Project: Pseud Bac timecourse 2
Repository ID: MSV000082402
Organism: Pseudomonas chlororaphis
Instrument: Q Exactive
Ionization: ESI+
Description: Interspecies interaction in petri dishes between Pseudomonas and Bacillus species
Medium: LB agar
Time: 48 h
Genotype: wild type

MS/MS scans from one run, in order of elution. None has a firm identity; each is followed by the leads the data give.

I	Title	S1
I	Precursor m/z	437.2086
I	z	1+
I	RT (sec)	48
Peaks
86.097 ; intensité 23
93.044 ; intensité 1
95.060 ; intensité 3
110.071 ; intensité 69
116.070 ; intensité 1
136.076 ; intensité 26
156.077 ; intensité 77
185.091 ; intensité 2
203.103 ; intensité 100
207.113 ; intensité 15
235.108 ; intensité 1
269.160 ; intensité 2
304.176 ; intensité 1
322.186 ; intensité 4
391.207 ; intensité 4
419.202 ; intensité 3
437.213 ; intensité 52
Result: Small ions: 156.077 C6H10N3O2+, 136.076 C8H10NO+, 110.071 C5H8N3+, 86.097 C5H12N+. Formula: undetermined. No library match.

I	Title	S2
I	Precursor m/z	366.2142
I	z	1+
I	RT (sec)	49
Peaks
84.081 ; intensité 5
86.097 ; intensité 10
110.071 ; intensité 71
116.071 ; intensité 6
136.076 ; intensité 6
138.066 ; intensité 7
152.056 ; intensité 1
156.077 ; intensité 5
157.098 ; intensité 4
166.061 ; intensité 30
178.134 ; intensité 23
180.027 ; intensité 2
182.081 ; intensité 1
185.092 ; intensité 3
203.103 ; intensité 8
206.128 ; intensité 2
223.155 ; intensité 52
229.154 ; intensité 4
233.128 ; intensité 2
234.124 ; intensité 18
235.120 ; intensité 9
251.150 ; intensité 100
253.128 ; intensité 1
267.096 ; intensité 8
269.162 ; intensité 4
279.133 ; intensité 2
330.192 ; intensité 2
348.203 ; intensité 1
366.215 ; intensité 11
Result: [M+H]+ of C17H27N5O4; a weak lead is CC(C)CC(N)C(=O)NC(Cc1cnc[nH]1)C(=O)N1CCCC1C(=O)O or something close to it. Confidence 0.52.
Ranked candidates for C17H27N5O4 [M+H]+: 39% CC(C)CC(N)C(=O)NC(Cc1cnc[nH]1)C(=O)N1CCCC1C(=O)O; 17% CCC(C)C(N)C(=O)NC(Cc1cnc[nH]1)C(=O)N1CCCC1C(=O)O; 44% none of these
Peak formulas, by exact mass: 366.215 C17H28N5O4+ precursor; 251.150 C12H19N4O2+; 235.120 C11H15N4O2+; 234.124 C12H16N3O2+; 223.155 C11H19N4O+; 203.103 C8H15N2O4+; 178.134 C10H16N3+; 166.061 C7H8N3O2+; 157.098 C7H13N2O2+; 156.077 C6H10N3O2+; 138.066 C6H8N3O+; 136.076 C8H10NO+; 116.071 C5H10NO2+; 110.071 C5H8N3+; 86.097 C5H12N+; 84.081 C5H10N+

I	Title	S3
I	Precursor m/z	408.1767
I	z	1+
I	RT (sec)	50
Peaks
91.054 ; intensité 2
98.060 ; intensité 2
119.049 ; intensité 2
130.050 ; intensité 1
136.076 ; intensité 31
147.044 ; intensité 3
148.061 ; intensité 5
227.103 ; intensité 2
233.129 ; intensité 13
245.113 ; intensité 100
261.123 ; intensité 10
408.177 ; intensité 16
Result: [M+H]+ of C19H25N3O7; probably Tyr-Pro-Glu, NC(Cc1ccc(O)cc1)C(=O)N1CCCC1C(=O)NC(CCC(=O)O)C(=O)O or a near isomer. Class: Polypeptides. Confidence 0.77.
Ranked candidates for C19H25N3O7 [M+H]+: 77% Tyr-Pro-Glu, NC(Cc1ccc(O)cc1)C(=O)N1CCCC1C(=O)NC(CCC(=O)O)C(=O)O; 23% none of these
Peak formulas, by exact mass: 408.177 C19H26N3O7+ precursor; 261.123 C14H17N2O3+; 245.113 C10H17N2O5+; 233.129 C13H17N2O2+; 148.061 C5H10NO4+; 136.076 C8H10NO+

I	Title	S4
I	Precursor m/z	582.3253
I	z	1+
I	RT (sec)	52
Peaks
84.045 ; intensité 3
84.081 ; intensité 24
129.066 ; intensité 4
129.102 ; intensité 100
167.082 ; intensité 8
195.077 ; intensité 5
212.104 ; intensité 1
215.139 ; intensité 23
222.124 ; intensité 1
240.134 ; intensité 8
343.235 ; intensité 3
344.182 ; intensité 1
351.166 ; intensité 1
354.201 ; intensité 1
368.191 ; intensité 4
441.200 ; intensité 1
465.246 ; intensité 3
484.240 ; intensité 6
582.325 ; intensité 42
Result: Ion C26H44N7O8+, likely [M+H]+ of C26H43N7O8; structure open. Confidence 0.89.
Ranked candidates for C26H43N7O8 [M+H]+: 19% CC(C)C(NC(=O)C1CCCN1C(=O)C(CCCCN)NC(=O)C(CCC(N)=O)NC(=O)C1CCC(=O)N1)C(=O)O (in silico); 81% none of these
Peak formulas, by exact mass: 582.325 C26H44N7O8+ precursor; 484.240 C21H34N5O8+; 240.134 C11H18N3O3+; 215.139 C10H19N2O3+; 195.077 C9H11N2O3+; 167.082 C8H11N2O2+; 129.102 C6H13N2O+; 129.066 C5H9N2O2+; 84.081 C5H10N+

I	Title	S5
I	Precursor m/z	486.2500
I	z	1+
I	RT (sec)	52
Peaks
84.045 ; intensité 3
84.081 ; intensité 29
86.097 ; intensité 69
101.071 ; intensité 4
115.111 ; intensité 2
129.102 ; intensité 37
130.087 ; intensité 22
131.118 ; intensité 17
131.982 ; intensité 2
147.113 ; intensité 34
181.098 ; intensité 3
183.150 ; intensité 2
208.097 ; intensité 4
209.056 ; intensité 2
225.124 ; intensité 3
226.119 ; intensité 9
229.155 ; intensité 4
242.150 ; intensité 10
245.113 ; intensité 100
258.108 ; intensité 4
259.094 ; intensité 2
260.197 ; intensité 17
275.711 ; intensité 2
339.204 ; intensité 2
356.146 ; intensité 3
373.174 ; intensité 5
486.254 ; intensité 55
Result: Small ions: 147.113 C6H15N2O2+, 131.118 C6H15N2O+, 130.087 C6H12NO2+, 129.102 C6H13N2O+, 86.097 C5H12N+, 84.081 C5H10N+. Formula: undetermined. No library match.

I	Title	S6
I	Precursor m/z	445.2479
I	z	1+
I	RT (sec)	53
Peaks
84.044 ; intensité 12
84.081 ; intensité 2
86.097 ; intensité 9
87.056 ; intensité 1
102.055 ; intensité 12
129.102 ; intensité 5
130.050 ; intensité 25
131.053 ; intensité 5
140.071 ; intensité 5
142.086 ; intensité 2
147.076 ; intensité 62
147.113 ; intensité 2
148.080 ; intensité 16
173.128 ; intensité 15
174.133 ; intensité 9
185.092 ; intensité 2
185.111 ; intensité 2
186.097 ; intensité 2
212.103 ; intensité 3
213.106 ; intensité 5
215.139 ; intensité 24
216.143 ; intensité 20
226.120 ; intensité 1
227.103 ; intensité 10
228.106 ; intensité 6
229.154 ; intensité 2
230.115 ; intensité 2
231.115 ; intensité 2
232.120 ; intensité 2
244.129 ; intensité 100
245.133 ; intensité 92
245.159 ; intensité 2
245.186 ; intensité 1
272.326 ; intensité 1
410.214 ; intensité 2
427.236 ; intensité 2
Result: Small ions: 147.076 C5H11N2O3+, 130.050 C5H8NO3+, 102.055 C4H8NO2+, 86.097 C5H12N+, 84.044 C4H6NO+. Formula candidates: C20H37N4O5S+ (86% of fragment height). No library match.

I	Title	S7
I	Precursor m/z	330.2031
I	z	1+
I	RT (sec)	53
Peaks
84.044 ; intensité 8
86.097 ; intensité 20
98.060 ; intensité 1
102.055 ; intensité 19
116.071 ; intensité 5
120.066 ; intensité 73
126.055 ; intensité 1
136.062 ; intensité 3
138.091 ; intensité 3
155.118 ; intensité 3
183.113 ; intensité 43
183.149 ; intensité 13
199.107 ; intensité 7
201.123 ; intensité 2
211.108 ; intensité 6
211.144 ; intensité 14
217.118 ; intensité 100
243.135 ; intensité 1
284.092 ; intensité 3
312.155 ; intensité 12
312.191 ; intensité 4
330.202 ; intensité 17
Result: [M+H]+ of C15H27N3O5; a weak lead is Ile-Pro-Thr, CCC(C)C(N)C(=O)N1CCCC1C(=O)NC(C(=O)O)C(C)O or something close to it. Confidence 0.52.
Ranked candidates for C15H27N3O5 [M+H]+: 23% Ile-Pro-Thr, CCC(C)C(N)C(=O)N1CCCC1C(=O)NC(C(=O)O)C(C)O; 9% Leu-Pro-Thr, CC(C)CC(N)C(=O)N1CCCC1C(=O)NC(C(=O)O)C(C)O; 68% none of these
Peak formulas, by exact mass: 330.202 C15H28N3O5+ precursor; 217.118 C9H17N2O4+; 211.144 C11H19N2O2+; 211.108 C10H15N2O3+; 199.107 C9H15N2O3+; 183.149 C10H19N2O+; 183.113 C9H15N2O2+; 120.066 C4H10NO3+; 116.071 C5H10NO2+; 102.055 C4H8NO2+; 86.097 C5H12N+; 84.044 C4H6NO+

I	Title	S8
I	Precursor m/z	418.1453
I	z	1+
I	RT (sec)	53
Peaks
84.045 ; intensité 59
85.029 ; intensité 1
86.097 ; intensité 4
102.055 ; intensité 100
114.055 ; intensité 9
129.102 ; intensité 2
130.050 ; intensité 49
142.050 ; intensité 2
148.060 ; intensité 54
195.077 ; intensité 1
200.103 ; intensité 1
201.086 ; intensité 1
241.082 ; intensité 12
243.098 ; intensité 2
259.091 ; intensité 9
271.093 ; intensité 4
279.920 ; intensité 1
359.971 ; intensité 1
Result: Ion C16H24N3O10+, likely [M+H]+ of C16H23N3O10; structure open. Confidence 0.80.
Peak formulas, by exact mass: 271.093 C11H15N2O6+; 241.082 C10H13N2O5+; 148.060 C5H10NO4+; 130.050 C5H8NO3+; 114.055 C5H8NO2+; 102.055 C4H8NO2+; 86.097 C5H12N+; 84.045 C4H6NO+

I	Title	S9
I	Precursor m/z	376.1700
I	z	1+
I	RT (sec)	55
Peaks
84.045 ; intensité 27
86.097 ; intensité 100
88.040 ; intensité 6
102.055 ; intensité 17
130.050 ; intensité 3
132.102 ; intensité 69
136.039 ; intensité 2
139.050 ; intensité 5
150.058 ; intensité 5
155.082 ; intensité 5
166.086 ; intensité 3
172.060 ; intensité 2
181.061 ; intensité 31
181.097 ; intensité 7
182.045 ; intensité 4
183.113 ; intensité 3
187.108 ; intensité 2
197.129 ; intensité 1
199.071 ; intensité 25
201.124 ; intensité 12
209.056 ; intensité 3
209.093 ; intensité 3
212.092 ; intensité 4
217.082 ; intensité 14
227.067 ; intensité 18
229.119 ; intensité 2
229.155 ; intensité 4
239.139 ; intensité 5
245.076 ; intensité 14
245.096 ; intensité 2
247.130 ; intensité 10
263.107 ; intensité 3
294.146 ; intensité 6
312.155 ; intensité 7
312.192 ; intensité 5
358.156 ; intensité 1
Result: [M+H]+ of C15H25N3O8; a weak lead is Glu-Asp-Ile, CCC(C)C(NC(=O)C(CC(=O)O)NC(=O)C(N)CCC(=O)O)C(=O)O or something close to it. Confidence 0.52.
Ranked candidates for C15H25N3O8 [M+H]+: 28% Glu-Asp-Ile, CCC(C)C(NC(=O)C(CC(=O)O)NC(=O)C(N)CCC(=O)O)C(=O)O; 5% Glu-Asp-Leu, CC(C)CC(NC(=O)C(CC(=O)O)NC(=O)C(N)CCC(=O)O)C(=O)O; 67% none of these
Peak formulas, by exact mass: 312.155 C14H22N3O5+; 294.146 C14H20N3O4+; 247.130 C10H19N2O5+; 245.076 C9H13N2O6+; 239.139 C12H19N2O3+; 227.067 C9H11N2O5+; 217.082 C8H13N2O5+; 212.092 C10H14NO4+; 201.124 C9H17N2O3+; 199.071 C8H11N2O4+; 182.045 C8H8NO4+; 181.097 C9H13N2O2+; 181.061 C8H9N2O3+; 155.082 C7H11N2O2+; 139.050 C6H7N2O2+; 132.102 C6H14NO2+; 102.055 C4H8NO2+; 88.040 C3H6NO2+; 86.097 C5H12N+; 84.045 C4H6NO+

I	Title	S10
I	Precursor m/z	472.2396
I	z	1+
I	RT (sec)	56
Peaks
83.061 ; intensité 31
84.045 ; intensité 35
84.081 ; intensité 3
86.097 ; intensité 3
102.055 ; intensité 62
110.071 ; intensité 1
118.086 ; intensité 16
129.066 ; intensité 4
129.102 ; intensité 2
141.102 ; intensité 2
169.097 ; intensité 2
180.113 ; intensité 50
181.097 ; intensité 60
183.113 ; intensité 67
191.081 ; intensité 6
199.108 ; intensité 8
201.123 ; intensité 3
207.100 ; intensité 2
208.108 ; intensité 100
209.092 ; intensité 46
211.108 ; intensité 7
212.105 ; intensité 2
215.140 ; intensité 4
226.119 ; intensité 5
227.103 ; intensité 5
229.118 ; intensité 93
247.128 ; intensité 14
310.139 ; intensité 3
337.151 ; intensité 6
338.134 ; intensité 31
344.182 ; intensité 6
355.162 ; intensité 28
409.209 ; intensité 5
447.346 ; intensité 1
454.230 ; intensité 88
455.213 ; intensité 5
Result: Ion C20H34N5O8+, likely [M+H]+ of C20H33N5O8; structure open. Confidence 0.72.
Ranked candidates for C20H33N5O8 [M+H]+: 13% CC(C)C(NC(=O)C(CCC(=O)O)NC(=O)C1CCCN1C(=O)C(N)CCC(N)=O)C(=O)O (in silico); 3% CC(C)C(NC(=O)C(CCC(=O)O)NC(=O)C(CCC(N)=O)NC(=O)C1CCCN1)C(=O)O (in silico); 84% none of these
Peak formulas, by exact mass: 455.213 C20H31N4O8+; 454.230 C20H32N5O7+; 409.209 C19H29N4O6+; 355.162 C15H23N4O6+; 344.182 C15H26N3O6+; 338.134 C15H20N3O6+; 337.151 C15H21N4O5+; 247.128 C10H19N2O5+; 229.118 C10H17N2O4+; 227.103 C10H15N2O4+; 226.119 C10H16N3O3+; 211.108 C10H15N2O3+; 209.092 C10H13N2O3+; 208.108 C10H14N3O2+; 199.108 C9H15N2O3+; 191.081 C10H11N2O2+; 183.113 C9H15N2O2+; 181.097 C9H13N2O2+; 180.113 C9H14N3O+; 129.066 C5H9N2O2+; 118.086 C5H12NO2+; 102.055 C4H8NO2+; 84.045 C4H6NO+; 83.061 C4H7N2+

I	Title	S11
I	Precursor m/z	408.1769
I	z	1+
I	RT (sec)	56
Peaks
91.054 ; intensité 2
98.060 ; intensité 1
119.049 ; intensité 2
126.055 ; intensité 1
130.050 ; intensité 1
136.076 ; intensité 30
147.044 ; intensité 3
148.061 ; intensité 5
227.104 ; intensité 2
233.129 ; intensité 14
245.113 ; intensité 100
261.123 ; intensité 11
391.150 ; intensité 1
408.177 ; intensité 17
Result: [M+H]+ of C19H25N3O7; probably Tyr-Pro-Glu, NC(Cc1ccc(O)cc1)C(=O)N1CCCC1C(=O)NC(CCC(=O)O)C(=O)O or a near isomer. Confidence 0.77.
Ranked candidates for C19H25N3O7 [M+H]+: 77% Tyr-Pro-Glu, NC(Cc1ccc(O)cc1)C(=O)N1CCCC1C(=O)NC(CCC(=O)O)C(=O)O; 23% none of these
Peak formulas, by exact mass: 408.177 C19H26N3O7+ precursor; 261.123 C14H17N2O3+; 245.113 C10H17N2O5+; 233.129 C13H17N2O2+; 148.061 C5H10NO4+; 136.076 C8H10NO+

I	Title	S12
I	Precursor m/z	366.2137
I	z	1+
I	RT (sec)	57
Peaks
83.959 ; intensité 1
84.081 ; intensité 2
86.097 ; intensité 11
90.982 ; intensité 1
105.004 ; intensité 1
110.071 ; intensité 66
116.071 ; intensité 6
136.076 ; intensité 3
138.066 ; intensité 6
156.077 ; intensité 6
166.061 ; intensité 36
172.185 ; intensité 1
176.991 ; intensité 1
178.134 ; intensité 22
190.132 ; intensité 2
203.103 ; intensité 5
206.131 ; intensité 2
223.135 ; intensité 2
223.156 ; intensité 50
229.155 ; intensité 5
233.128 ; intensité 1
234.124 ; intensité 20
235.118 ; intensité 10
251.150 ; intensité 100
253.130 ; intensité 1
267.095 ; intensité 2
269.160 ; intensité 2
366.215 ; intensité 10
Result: [M+H]+ of C17H27N5O4; a weak lead is CC(C)CC(N)C(=O)NC(Cc1cnc[nH]1)C(=O)N1CCCC1C(=O)O or something close to it. Confidence 0.53.
Ranked candidates for C17H27N5O4 [M+H]+: 39% CC(C)CC(N)C(=O)NC(Cc1cnc[nH]1)C(=O)N1CCCC1C(=O)O; 17% CCC(C)C(N)C(=O)NC(Cc1cnc[nH]1)C(=O)N1CCCC1C(=O)O; 44% none of these
Peak formulas, by exact mass: 366.215 C17H28N5O4+ precursor; 251.150 C12H19N4O2+; 235.118 C11H15N4O2+; 234.124 C12H16N3O2+; 229.155 C11H21N2O3+; 223.156 C11H19N4O+; 203.103 C8H15N2O4+; 178.134 C10H16N3+; 166.061 C7H8N3O2+; 156.077 C6H10N3O2+; 138.066 C6H8N3O+; 116.071 C5H10NO2+; 110.071 C5H8N3+; 86.097 C5H12N+

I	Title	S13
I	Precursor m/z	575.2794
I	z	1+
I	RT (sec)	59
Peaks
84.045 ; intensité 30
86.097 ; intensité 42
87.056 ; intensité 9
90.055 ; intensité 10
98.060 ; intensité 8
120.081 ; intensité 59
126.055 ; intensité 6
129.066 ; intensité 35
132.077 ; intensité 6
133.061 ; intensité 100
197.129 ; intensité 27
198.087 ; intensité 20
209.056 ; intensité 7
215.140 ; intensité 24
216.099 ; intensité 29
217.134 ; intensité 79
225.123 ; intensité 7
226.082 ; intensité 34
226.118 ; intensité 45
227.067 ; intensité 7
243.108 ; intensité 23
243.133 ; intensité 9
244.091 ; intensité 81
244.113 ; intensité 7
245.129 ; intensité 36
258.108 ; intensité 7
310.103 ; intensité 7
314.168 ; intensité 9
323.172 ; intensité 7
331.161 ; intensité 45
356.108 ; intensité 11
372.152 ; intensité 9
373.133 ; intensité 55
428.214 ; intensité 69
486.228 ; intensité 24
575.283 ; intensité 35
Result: Small ions: 129.066 C5H9N2O2+, 126.055 C6H8NO2+, 120.081 C8H10N+, 98.060 C5H8NO+, 90.055 C3H8NO2+, 87.056 C3H7N2O+, 86.097 C5H12N+, 84.045 C4H6NO+. Formula: undetermined. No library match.

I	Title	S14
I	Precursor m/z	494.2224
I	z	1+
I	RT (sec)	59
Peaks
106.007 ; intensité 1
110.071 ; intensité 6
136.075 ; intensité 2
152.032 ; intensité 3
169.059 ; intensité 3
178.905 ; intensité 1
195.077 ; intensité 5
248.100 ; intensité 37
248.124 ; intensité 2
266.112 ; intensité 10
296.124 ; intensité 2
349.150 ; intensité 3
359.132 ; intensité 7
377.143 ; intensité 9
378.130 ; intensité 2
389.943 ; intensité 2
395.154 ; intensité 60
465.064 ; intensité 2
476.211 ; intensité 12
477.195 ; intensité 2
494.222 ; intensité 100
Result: Ion C20H33N5NaO8+, likely [M+Na]+ of C20H33N5O8; structure open. Confidence 0.81.
Peak formulas, by exact mass: 494.222 C20H33N5NaO8+ precursor; 476.211 C20H31N5NaO7+; 395.154 C15H24N4NaO7+; 377.143 C15H22N4NaO6+; 359.132 C15H20N4NaO5+; 266.112 C10H17N3NaO4+; 195.077 C9H11N2O3+; 169.059 C5H10N2NaO3+; 152.032 C5H7NNaO3+; 110.071 C5H8N3+

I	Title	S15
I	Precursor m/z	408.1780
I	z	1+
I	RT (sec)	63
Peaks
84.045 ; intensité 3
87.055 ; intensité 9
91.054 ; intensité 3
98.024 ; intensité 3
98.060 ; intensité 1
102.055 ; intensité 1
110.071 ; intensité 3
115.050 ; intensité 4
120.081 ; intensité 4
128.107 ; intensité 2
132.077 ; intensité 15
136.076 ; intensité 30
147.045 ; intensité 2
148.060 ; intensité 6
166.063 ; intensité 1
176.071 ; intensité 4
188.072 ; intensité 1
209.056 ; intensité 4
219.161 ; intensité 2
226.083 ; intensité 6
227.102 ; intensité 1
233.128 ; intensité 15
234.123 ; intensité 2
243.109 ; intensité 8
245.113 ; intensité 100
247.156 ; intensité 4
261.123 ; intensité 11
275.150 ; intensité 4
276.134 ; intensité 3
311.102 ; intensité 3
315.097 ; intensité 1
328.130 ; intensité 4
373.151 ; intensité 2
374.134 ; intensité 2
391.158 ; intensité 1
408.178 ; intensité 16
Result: Best ion formula, uncertain: C19H26N3O7+. This scan alone may not settle the call. Confidence 0.55.
Ranked candidates for C19H25N3O7 [M+H]+: 34% Tyr-Pro-Glu, NC(Cc1ccc(O)cc1)C(=O)N1CCCC1C(=O)NC(CCC(=O)O)C(=O)O; 66% none of these
Peak formulas, by exact mass: 408.178 C19H26N3O7+ precursor; 261.123 C14H17N2O3+; 245.113 C10H17N2O5+; 233.128 C13H17N2O2+; 226.083 C9H12N3O4+; 209.056 C9H9N2O4+; 148.060 C5H10NO4+; 136.076 C8H10NO+; 132.077 C4H10N3O2+; 87.055 C3H7N2O+

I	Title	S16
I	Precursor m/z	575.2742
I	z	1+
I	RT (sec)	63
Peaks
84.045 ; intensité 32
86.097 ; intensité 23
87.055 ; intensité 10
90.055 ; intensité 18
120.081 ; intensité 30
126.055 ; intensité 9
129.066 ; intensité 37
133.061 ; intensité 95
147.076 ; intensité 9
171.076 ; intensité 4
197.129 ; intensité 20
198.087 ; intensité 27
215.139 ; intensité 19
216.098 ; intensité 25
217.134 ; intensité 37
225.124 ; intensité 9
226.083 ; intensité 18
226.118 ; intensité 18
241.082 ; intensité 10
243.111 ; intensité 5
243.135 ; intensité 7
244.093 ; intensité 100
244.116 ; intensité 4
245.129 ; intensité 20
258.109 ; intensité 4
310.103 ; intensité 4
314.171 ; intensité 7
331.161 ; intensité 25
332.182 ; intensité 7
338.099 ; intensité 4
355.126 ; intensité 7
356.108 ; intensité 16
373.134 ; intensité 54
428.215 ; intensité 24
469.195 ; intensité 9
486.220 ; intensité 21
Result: Small ions: 147.076 C5H11N2O3+, 129.066 C5H9N2O2+, 120.081 C8H10N+, 90.055 C3H8NO2+, 87.055 C3H7N2O+, 86.097 C5H12N+, 84.045 C4H6NO+. Formula: undetermined. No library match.
